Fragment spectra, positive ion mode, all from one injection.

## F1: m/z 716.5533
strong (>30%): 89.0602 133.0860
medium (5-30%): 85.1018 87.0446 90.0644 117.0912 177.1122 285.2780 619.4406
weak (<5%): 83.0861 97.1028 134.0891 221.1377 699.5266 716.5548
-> [M+NH4]+ of C36H74O12; a weak lead is CCCCCCCCCCCCCCOCCOCCOCCOCCOCCOCCOCCOCCOCCOCCOCCO or something close to it. Likely class: Organooxygen compounds. Estimated probability 0.69. Elutes at 344 s.
Peak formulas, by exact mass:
- 83.0861 C6H11+
- 85.1018 C6H13+
- 87.0446 C4H7O2+
- 89.0602 C4H9O2+
- 117.0912 C6H13O2+
- 133.0860 C6H13O3+
- 177.1122 C8H17O4+
- 285.2780 C18H37O2+
- 716.5548 C36H78NO12+ precursor
Ranked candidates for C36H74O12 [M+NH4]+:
- CCCCCCCCCCCCCCOCCOCCOCCOCCOCCOCCOCCOCCOCCOCCOCCO, p=0.69
- something else, p=0.31

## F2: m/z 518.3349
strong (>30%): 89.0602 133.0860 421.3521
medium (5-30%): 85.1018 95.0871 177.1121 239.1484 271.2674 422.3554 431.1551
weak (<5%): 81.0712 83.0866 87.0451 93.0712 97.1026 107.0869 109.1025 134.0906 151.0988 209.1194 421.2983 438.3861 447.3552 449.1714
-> [M+NH4]+ of C23H48O9S; a weak lead is CCCCCCCCCCCCCOCCOCCOCCOCCOCCOS(=O)(=O)O or something close to it. Likely class: Organic sulfuric acids and derivatives. Estimated probability 0.68. Elutes at 343 s.
Peak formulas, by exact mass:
- 85.1018 C6H13+
- 89.0602 C4H9O2+
- 133.0860 C6H13O3+
- 177.1121 C8H17O4+
- 239.1484 C10H23O6+
- 421.3521 C23H49O6+
Ranked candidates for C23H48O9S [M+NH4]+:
- CCCCCCCCCCCCCOCCOCCOCCOCCOCCOS(=O)(=O)O, p=0.68
- something else, p=0.32

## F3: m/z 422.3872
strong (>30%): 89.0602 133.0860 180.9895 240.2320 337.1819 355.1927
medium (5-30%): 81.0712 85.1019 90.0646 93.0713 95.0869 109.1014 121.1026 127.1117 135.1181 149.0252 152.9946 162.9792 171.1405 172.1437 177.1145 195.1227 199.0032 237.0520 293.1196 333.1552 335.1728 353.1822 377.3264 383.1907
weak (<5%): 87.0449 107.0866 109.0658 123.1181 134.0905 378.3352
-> Low-mass fragments fit 133.0860 C6H13O3+, 127.1117 C8H15O+, 109.1014 C8H13+, 89.0602 C4H9O2+, 85.1019 C6H13+. Commonly read as 133.0860 (polyethylene glycol unit), 89.0602 (polyethylene glycol unit), though other structures fit. Elutes at 342 s.

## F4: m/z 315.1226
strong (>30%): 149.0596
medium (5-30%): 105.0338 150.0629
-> Likely Diethylene glycol dibenzoate, O=C(OCCOCCOC(=O)c1ccccc1)c1ccccc1 or a close isomer (C18H18O5, [M+H]+). Estimated probability 0.89. Elutes at 345 s.
Peak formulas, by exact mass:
- 105.0338 C7H5O+
- 149.0596 C9H9O2+
Ranked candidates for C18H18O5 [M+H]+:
- Diethylene glycol dibenzoate, O=C(OCCOCCOC(=O)c1ccccc1)c1ccccc1, p=0.42
- something else, p=0.58

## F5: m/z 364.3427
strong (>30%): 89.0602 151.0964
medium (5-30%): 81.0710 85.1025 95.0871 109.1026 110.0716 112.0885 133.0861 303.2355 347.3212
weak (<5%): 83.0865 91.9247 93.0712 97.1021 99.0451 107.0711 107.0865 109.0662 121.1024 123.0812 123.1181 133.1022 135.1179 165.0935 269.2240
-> Tentative composition C20H46NO4+. This scan alone may not settle the call. Estimated probability 0.70. Elutes at 349 s.
Peak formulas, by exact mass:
- 83.0865 C6H11+
- 97.1021 C7H13+
- 151.0964 C6H15O4+
Ranked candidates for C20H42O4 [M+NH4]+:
- 2-[2-(2-tetradecoxyethoxy)ethoxy]ethanol, CCCCCCCCCCCCCCOCCOCCOCCO, p=0.28
- 2-[2-(2-tetradecan-2-yloxyethoxy)ethoxy]ethanol, CCCCCCCCCCCCC(C)OCCOCCOCCO, p=0.04
- something else, p=0.68

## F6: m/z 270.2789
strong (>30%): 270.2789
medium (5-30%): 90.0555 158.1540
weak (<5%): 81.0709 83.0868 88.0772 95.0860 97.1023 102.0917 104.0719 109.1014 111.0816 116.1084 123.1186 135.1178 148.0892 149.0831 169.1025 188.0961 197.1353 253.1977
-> Tentative composition C17H36NO+. Elutes at 346 s.

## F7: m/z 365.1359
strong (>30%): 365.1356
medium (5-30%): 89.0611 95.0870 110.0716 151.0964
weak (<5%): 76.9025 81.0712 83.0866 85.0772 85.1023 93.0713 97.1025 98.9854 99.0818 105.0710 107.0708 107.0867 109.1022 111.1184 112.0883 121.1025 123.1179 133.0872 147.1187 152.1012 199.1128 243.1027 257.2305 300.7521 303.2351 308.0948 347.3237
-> The ion is C20H22NaO5+. Another ion of the same compound would help confirm this. Elutes at 349 s.

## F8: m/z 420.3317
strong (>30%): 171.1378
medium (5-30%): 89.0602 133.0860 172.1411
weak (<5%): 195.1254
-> C22H46NO6+; most likely C22H42O6 as [M+NH4]+. No structure assigned. Estimated probability 0.86. Elutes at 345 s.
Peak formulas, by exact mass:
- 171.1378 C10H19O2+
Ranked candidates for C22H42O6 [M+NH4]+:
- 2-[2-(2-octanoyloxyethoxy)ethoxy]ethyl octanoate, CCCCCCCC(=O)OCCOCCOCCOC(=O)CCCCCCC, p=0.18
- Triethylene glycol bis(2-ethylhexanoate), CCCCC(CC)C(=O)OCCOCCOCCOC(=O)C(CC)CCCC, p=0.05
- Span 40, CCCCCCCCCCCCCCCC(=O)OCC(O)C1OCC(O)C1O, p=0.04
- something else, p=0.73

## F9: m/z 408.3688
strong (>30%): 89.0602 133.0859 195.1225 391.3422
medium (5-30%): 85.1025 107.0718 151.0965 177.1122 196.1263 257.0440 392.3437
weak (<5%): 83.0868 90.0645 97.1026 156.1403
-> [M+NH4]+ of C22H46O5; a weak lead is 2-[2-[2-(2-tetradecoxyethoxy)ethoxy]ethoxy]ethanol, CCCCCCCCCCCCCCOCCOCCOCCOCCO or something close to it. Estimated probability 0.69. Elutes at 348 s.
Peak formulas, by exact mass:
- 151.0965 C6H15O4+
- 195.1225 C8H19O5+
- 391.3422 C22H47O5+
Ranked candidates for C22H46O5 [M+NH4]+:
- 2-[2-[2-(2-tetradecoxyethoxy)ethoxy]ethoxy]ethanol, CCCCCCCCCCCCCCOCCOCCOCCOCCO, p=0.69
- something else, p=0.31

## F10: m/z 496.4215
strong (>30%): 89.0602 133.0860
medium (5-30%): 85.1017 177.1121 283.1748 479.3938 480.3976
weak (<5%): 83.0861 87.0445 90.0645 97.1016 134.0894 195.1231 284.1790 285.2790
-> C26H58NO7+; most likely C26H54O7 as [M+NH4]+. No structure assigned. This scan alone may not settle the call. Estimated probability 0.82. Elutes at 347 s.
Peak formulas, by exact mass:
- 85.1017 C6H13+
- 97.1016 C7H13+
- 283.1748 C12H27O7+
- 479.3938 C26H55O7+
Ranked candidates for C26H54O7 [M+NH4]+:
- 3,6,9,12,15,18-Hexaoxadotriacontan-1-ol, CCCCCCCCCCCCCCOCCOCCOCCOCCOCCOCCO, p=0.28
- CCCCCCCCCCCCC(C)OCCOCCOCCOCCOCCOCCO (in silico), p=0.05
- something else, p=0.67

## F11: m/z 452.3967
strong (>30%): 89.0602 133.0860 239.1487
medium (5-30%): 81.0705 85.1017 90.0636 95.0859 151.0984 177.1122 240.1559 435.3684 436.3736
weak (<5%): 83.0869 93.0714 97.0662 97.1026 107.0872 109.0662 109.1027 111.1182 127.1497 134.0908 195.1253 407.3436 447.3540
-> [M+NH4]+ of C24H50O6; a weak lead is CCCCCCCCCCCCCCOCCOCCOCCOCCOCCO or something close to it. Likely class: Organooxygen compounds. Estimated probability 0.54. Elutes at 342 s.
Peak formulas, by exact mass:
- 81.0705 C6H9+
- 85.1017 C6H13+
- 95.0859 C7H11+
- 239.1487 C10H23O6+
- 435.3684 C24H51O6+
Ranked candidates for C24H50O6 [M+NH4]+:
- CCCCCCCCCCCCCCOCCOCCOCCOCCOCCO, p=0.54
- something else, p=0.46

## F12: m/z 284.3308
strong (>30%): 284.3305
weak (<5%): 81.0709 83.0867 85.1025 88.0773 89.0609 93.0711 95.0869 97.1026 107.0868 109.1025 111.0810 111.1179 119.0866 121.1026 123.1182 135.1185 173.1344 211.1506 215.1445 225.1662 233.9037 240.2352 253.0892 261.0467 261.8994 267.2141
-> Tentative composition C19H42N+. This scan alone may not settle the call. Elutes at 347 s.

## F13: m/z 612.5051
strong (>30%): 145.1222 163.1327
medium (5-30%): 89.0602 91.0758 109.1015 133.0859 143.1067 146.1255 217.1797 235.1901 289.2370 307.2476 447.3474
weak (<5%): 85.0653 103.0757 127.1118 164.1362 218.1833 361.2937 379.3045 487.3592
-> C32H70NO9+; most likely C32H66O9 as [M+NH4]+. No structure assigned. Estimated probability 0.78. Elutes at 347 s.
Peak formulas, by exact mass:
- 91.0758 C4H11O2+
- 103.0757 C5H11O2+
- 109.1015 C8H13+
- 127.1118 C8H15O+
- 143.1067 C8H15O2+
- 145.1222 C8H17O2+
- 163.1327 C8H19O3+
- 217.1797 C12H25O3+
- 235.1901 C12H27O4+
- 289.2370 C16H33O4+
- 307.2476 C16H35O5+
Ranked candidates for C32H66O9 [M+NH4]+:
- CCC(O)COC(CC)COC(CC)COC(CC)COC(CC)COC(CC)COC(CC)COC(CC)CO, p=0.10
- OCCCCOCCCCOCCCCOCCCCOCCCCOCCCCOCCCCOCCCCO, p=0.07
- something else, p=0.83

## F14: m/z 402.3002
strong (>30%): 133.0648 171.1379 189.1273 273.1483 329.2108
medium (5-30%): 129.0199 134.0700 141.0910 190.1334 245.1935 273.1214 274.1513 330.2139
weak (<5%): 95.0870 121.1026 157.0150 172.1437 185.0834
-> Candidate ion formulas, none certain: C25H40NO3+, score 0.73. The first would be C25H39NO3 as [M+H]+. Under C25H40NO3+: fragment formulas: 329.2108 C21H29O3+, 273.1483 C17H21O3+, 189.1273 C13H17O+, 171.1379 C10H19O2+, 141.0910 C8H13O2+, 133.0648 C9H9O+. Elutes at 344 s.

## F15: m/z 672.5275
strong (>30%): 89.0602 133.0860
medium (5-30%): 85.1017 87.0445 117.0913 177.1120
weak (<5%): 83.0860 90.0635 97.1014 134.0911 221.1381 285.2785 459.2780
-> C34H74NO11+; most likely C34H70O11 as [M+NH4]+. No structure assigned. Likely class: Organooxygen compounds. Estimated probability 0.89. Elutes at 344 s.
Peak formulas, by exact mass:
- 85.1017 C6H13+
- 87.0445 C4H7O2+
- 89.0602 C4H9O2+
- 117.0913 C6H13O2+
- 133.0860 C6H13O3+
- 177.1120 C8H17O4+
Ranked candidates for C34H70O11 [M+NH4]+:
- CCCCCCCCCCCCCCOCCOCCOCCOCCOCCOCCOCCOCCOCCOCCO, p=0.28
- CCCCCCCCCCCCC(C)OCCOCCOCCOCCOCCOCCOCCOCCOCCOCCO (in silico), p=0.05
- something else, p=0.67

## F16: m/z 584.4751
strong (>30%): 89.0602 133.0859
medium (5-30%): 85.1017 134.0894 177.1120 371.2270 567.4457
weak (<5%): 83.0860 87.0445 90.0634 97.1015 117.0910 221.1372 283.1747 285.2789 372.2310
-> [M+NH4]+ of C30H62O9; a weak lead is CCCCCCCCCCCCCCOCCOCCOCCOCCOCCOCCOCCOCCO or something close to it. Likely class: Organooxygen compounds. Estimated probability 0.65. Elutes at 345 s.
Peak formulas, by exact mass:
- 85.1017 C6H13+
- 87.0445 C4H7O2+
- 89.0602 C4H9O2+
- 117.0910 C6H13O2+
- 133.0859 C6H13O3+
- 177.1120 C8H17O4+
- 371.2270 C16H35O9+
- 567.4457 C30H63O9+
Ranked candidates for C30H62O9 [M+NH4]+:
- CCCCCCCCCCCCCCOCCOCCOCCOCCOCCOCCOCCOCCO, p=0.65
- something else, p=0.35

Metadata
Listed for the study as a whole: Homo sapiens, environmental samples
Acquired on: Orbitrap (Q-Exactive)
Study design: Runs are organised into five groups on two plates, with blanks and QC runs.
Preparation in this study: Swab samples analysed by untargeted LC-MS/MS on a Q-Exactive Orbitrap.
Sample: material: swab
Repository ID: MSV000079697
